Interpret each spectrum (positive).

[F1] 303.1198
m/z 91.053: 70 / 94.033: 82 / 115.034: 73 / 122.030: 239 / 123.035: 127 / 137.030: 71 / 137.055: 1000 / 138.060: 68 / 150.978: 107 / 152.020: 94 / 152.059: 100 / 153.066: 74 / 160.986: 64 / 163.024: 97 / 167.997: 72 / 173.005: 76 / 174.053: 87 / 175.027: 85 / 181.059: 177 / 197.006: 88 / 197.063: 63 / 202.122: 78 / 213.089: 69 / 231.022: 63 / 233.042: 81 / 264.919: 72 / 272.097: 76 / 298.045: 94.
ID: Best ion formula, uncertain: C15H20NaO5+. Much of the strong signal is not assigned to this ion. Retention time: 3.0 min.

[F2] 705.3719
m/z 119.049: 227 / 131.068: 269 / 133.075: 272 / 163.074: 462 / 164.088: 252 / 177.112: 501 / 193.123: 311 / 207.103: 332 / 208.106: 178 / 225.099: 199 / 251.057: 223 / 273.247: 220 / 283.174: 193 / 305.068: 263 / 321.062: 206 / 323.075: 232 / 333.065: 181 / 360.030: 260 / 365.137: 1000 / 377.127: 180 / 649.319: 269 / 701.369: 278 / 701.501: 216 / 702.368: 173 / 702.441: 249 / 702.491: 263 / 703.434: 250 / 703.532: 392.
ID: Small ions: 133.075 C8H9N2+. Retention time: 9.4 min.

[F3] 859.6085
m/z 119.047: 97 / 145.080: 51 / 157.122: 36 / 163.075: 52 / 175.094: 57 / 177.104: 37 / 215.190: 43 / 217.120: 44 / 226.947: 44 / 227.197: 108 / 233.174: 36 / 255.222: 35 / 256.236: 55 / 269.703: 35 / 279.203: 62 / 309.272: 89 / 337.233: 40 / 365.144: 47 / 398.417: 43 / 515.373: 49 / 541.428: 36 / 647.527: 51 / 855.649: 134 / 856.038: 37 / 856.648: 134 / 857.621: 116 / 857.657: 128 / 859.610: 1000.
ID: Small ions: 157.122 C9H17O2+. Retention time: 10.8 min.

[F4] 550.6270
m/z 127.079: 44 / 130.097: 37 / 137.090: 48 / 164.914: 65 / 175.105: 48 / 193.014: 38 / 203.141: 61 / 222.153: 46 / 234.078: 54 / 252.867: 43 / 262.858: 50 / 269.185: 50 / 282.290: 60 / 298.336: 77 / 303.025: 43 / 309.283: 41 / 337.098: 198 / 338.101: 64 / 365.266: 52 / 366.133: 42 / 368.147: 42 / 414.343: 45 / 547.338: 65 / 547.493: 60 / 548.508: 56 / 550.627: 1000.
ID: Best ion formula, uncertain: C38H80N+. Retention time: 11.9 min.

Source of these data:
Source: Homo sapiens
MS platform: maXis
Study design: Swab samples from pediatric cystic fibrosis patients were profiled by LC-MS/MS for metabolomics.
Clinical group: pediatric cystic fibrosis
Method: maXis LC-MS/MS
Title: Pediatric CF samples
